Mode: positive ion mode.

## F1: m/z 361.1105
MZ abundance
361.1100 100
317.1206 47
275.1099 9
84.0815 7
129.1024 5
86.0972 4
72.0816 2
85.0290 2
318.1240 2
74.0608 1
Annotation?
Neutral losses: CO2 to 317.1206, C3H2O3 to 275.1099. By mass alone: 129.1024 C6H13N2O+, 86.0972 C5H12N+, 84.0815 C5H10N+. Tentative formulas, best first: C11H17N6O8+ (78% of fragment height). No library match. CE 27.5.

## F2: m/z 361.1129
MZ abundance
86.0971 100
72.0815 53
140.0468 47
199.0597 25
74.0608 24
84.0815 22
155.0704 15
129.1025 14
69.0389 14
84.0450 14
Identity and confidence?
Neutral losses: C6H10O5 to 199.0597. By mass alone: 155.0704 C8H11O3+, 129.1025 C6H13N2O+, 86.0971 C5H12N+, 84.0815 C5H10N+, 84.0450 C4H6NO+. No formula scored well. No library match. CE 27.5.

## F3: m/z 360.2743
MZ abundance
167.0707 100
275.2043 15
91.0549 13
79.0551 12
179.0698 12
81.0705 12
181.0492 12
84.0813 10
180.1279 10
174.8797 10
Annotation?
Tentative composition C19H38NO5+. The call may need more than this one scan. CE 27.5.
Annotated peaks: 79.0551 C6H7+ | 81.0705 C6H9+ | 84.0813 C5H10N+ | 91.0549 C7H7+ | 167.0707 C9H11O3+ | 179.0698 C10H11O3+

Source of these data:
Source given for the study: Platycodon grandiflorus
MS platform: Q Exactive
Data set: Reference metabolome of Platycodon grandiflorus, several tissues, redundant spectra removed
